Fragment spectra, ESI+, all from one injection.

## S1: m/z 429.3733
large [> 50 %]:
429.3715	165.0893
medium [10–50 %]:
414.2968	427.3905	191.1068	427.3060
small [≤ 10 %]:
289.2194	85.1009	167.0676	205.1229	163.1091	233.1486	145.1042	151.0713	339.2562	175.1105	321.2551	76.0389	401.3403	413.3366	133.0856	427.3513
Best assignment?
Composition C29H49O2+; not identified further. This scan alone may not settle the call. Some main peaks are unassigned, so the spectrum may be mixed. It comes off at 504 s.

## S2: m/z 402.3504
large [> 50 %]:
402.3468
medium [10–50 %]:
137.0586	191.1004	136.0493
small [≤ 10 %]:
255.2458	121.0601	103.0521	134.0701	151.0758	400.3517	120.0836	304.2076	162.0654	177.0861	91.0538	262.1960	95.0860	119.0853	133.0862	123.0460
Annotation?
Small ions: 151.0758 C9H11O2+, 133.0862 C6H13O3+, 119.0853 C9H11+, 95.0860 C7H11+, 91.0538 C7H7+. It comes off at 509 s.

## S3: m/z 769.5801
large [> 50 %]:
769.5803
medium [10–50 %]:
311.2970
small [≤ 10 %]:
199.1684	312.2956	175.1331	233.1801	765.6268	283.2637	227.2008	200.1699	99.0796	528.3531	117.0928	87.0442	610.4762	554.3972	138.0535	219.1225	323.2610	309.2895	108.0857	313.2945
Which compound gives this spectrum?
Small ions: 87.0442 C4H7O2+. It comes off at 511 s.

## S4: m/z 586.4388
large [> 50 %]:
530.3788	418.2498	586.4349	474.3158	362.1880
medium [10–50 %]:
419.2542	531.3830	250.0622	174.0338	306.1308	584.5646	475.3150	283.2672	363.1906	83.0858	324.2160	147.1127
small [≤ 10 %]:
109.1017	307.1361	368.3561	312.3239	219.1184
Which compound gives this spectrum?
Tentative composition C36H61NO3P+. This scan alone may not settle the call. It comes off at 517 s.

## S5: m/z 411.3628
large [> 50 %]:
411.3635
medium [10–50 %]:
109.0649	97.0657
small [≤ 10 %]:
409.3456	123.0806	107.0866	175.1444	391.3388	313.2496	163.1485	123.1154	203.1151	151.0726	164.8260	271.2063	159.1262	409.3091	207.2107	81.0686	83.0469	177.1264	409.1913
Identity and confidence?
Tentative composition C29H47O+. This scan alone may not settle the call. It comes off at 518 s.

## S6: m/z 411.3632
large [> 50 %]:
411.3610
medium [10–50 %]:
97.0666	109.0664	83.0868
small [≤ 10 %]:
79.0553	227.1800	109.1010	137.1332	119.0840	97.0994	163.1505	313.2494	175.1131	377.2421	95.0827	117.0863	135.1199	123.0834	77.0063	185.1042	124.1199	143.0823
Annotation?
Tentative composition C29H47O+. This scan alone may not settle the call. It comes off at 519 s.

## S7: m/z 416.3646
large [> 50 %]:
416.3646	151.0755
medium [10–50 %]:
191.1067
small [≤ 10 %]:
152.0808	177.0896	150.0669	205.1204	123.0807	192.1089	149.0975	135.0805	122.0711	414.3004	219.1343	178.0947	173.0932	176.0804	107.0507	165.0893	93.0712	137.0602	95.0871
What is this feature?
Small ions: 151.0755 C9H11O2+, 123.0807 C8H11O+. Formula candidates: C24H51NO2P+, score 0.16. It comes off at 522 s.

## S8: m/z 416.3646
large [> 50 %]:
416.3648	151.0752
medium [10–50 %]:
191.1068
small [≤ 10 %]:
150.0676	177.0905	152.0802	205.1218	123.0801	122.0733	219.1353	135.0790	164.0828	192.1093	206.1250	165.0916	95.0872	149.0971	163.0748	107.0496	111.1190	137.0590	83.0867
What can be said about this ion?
Small ions: 123.0801 C8H11O+. Formula candidates: C24H51NO2P+, score 0.10. It comes off at 524 s.

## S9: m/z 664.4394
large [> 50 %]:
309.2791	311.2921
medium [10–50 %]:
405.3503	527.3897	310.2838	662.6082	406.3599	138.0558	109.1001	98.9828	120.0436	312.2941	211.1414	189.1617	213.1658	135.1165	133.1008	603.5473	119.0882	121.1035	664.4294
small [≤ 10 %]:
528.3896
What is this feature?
Small ions: 135.1165 C10H15+, 133.1008 C10H13+. It comes off at 530 s.

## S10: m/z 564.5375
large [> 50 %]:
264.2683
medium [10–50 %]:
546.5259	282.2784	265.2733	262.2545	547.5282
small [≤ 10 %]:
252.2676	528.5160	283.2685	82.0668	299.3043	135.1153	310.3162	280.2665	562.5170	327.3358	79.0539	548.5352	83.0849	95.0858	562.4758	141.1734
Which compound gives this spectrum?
Tentatively the lipid Cer 36:2;O2 (C36H69NO3, [M+H]+). It comes off at 530 s.
Peaks: m/z 252.2676 C17H34N+; m/z 264.2683 C18H34N+; m/z 282.2784 C18H36NO+; m/z 546.5259 C36H68NO2+

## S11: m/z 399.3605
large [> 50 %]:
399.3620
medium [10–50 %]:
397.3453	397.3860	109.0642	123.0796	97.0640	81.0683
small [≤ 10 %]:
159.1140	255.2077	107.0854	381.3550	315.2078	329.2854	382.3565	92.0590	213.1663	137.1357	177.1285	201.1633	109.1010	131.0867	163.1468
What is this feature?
Composition C28H47O+; not identified further. This scan alone may not settle the call. It comes off at 531 s.

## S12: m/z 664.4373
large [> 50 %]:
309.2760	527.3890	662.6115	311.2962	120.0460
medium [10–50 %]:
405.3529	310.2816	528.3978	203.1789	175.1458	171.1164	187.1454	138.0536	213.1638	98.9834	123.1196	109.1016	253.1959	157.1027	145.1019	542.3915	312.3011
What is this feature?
Small ions: 171.1164 C13H15+, 109.1016 C8H13+. It comes off at 532 s.

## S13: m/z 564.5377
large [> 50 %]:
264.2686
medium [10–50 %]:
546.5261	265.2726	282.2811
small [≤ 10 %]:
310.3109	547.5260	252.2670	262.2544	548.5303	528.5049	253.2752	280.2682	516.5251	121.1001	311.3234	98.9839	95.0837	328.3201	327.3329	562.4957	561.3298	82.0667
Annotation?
Tentatively the lipid Cer 36:2;O2 (C36H69NO3, [M+H]+). It comes off at 532 s.
Peaks: m/z 264.2686 C18H34N+; m/z 310.3109 C20H40NO+; m/z 546.5261 C36H68NO2+

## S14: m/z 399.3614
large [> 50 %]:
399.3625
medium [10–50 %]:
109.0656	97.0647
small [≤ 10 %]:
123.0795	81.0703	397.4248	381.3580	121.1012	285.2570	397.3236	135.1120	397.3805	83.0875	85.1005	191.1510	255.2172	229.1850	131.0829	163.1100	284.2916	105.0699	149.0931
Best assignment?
Ion C28H47O+, likely [M+H]+ of C28H46O; structure open. It comes off at 533 s.
Peaks: m/z 81.0703 C6H9+; m/z 85.1005 C6H13+; m/z 97.0647 C6H9O+; m/z 105.0699 C8H9+; m/z 109.0656 C7H9O+; m/z 121.1012 C9H13+; m/z 123.0795 C8H11O+; m/z 285.2570 C21H33+; m/z 399.3625 C28H47O+ precursor
Structure candidates for C28H46O [M+H]+, most likely first: CCC(C)CCCC(C)C1CCC2C3CCC4=CC(=O)CCC4(C)C3CCC12C, p=22%; campest-4-en-3-one, CC(C)C(C)CCC(C)C1CCC2C3CCC4=CC(=O)CCC4(C)C3CCC12C, p=13%; Brassicasterol, CC(C)C(C)C=CC(C)C1CCC2C3CC=C4CC(O)CCC4(C)C3CCC12C, p=6%; CCC(CCCC(C)C)C1CCC2C3CCC4=CC(=O)CCC4(C)C3CCC12C, p=3%; not listed, p=56%

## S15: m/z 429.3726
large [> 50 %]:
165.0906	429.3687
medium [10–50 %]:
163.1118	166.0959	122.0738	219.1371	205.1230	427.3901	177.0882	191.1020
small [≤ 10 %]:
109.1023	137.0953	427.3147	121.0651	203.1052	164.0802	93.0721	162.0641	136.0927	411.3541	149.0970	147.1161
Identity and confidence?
Small ions: 163.1118 C11H15O+, 121.0651 C8H9O+. Formula candidates: C29H49O2+, score 0.34. It comes off at 539 s.

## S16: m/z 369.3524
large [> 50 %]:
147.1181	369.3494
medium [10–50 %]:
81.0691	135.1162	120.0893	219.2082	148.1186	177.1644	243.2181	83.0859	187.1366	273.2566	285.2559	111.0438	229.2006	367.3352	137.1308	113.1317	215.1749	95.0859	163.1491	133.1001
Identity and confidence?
Composition C27H45+; not identified further. This scan alone may not settle the call. It comes off at 540 s.

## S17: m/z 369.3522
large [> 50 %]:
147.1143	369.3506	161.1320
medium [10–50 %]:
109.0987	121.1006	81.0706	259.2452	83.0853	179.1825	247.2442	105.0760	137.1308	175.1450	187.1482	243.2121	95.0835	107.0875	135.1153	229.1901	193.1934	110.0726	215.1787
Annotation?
Tentative composition C27H45+. It comes off at 542 s.

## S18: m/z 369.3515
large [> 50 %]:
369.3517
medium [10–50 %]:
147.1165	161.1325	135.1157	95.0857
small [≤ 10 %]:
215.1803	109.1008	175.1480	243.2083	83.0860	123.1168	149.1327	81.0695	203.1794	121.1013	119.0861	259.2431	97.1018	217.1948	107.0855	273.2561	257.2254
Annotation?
[M+H-2H2O]+ of C27H48O2; a weak lead is 5-beta-cholestan-3-beta,6-beta-diol, CC(C)CCCC(C)C1CCC2C3CC(O)C4CC(O)CCC4(C)C3CCC12C or something close to it. Class: Steroids and steroid derivatives. It comes off at 545 s.
Peaks: m/z 81.0695 C6H9+; m/z 83.0860 C6H11+; m/z 95.0857 C7H11+; m/z 97.1018 C7H13+; m/z 107.0855 C8H11+; m/z 109.1008 C8H13+; m/z 119.0861 C9H11+; m/z 121.1013 C9H13+; m/z 123.1168 C9H15+; m/z 147.1165 C11H15+; m/z 149.1327 C11H17+; m/z 161.1325 C12H17+; m/z 175.1480 C13H19+; m/z 203.1794 C15H23+; m/z 217.1948 C16H25+; m/z 257.2254 C19H29+; m/z 369.3517 C27H45+ precursor
Structure candidates, most likely first: Cholesterol, CC(C)CCCC(C)C1CCC2C3CC=C4CC(O)CCC4(C)C3CCC12C as [M+H-H2O]+, p=30%; 5-beta-cholestan-3-beta,6-beta-diol, CC(C)CCCC(C)C1CCC2C3CC(O)C4CC(O)CCC4(C)C3CCC12C as [M+H-2H2O]+, p=5%; not listed, p=65%

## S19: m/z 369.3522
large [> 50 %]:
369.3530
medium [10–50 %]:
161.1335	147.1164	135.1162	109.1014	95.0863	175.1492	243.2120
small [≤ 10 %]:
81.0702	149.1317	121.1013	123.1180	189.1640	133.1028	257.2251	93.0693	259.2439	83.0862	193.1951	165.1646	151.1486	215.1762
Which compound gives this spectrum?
Tentatively Cholesterol, CC(C)CCCC(C)C1CCC2C3CC=C4CC(O)CCC4(C)C3CCC12C (C27H46O, [M+H-H2O]+). It comes off at 546 s.
Peaks: m/z 81.0702 C6H9+; m/z 83.0862 C6H11+; m/z 93.0693 C7H9+; m/z 95.0863 C7H11+; m/z 109.1014 C8H13+; m/z 121.1013 C9H13+; m/z 135.1162 C10H15+; m/z 147.1164 C11H15+; m/z 149.1317 C11H17+; m/z 151.1486 C11H19+; m/z 165.1646 C12H21+; m/z 189.1640 C14H21+; m/z 193.1951 C14H25+; m/z 369.3530 C27H45+ precursor
Structure candidates for C27H46O [M+H-H2O]+, most likely first: Cholesterol, CC(C)CCCC(C)C1CCC2C3CC=C4CC(O)CCC4(C)C3CCC12C, p=60%; not listed, p=40%

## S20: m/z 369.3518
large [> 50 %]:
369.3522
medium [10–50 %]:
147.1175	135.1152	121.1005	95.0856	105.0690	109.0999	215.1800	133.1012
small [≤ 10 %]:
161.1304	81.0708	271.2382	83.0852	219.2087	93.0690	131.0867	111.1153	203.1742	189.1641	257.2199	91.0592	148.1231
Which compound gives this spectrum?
Composition C27H45+; not identified further. It comes off at 547 s.

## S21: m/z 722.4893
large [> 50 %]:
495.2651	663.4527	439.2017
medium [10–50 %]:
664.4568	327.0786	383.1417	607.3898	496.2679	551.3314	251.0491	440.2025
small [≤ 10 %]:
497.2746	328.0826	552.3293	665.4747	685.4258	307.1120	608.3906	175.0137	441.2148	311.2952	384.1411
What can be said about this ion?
Tentative composition C44H69NO5P+. It comes off at 551 s.
Peaks: m/z 307.1120 C23H15O+; m/z 327.0786 C18H16O4P+; m/z 439.2017 C26H32O4P+; m/z 495.2651 C30H40O4P+; m/z 607.3898 C38H56O4P+; m/z 663.4527 C42H64O4P+

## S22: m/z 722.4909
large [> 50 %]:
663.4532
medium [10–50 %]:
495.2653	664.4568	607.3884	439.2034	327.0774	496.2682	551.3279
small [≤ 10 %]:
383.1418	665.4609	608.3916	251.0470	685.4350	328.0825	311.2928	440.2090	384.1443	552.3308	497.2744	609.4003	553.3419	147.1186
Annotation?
Tentative composition C44H69NO5P+. It comes off at 552 s.
Peaks: m/z 251.0470 C12H12O4P+; m/z 327.0774 C18H16O4P+; m/z 439.2034 C26H32O4P+; m/z 495.2653 C30H40O4P+; m/z 551.3279 C34H48O4P+; m/z 607.3884 C38H56O4P+; m/z 663.4532 C42H64O4P+

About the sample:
Organism or sample type: Homo sapiens
Instrument: maXis
Study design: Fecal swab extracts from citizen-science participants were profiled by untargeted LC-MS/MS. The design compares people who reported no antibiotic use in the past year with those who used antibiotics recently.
Extract: 90% ethanol
Material: feces (swab extract)
Method: RP C18 LC-MS/MS positive, maXis qTOF
Dataset: AMG 500 antibiotics 09222016
Repository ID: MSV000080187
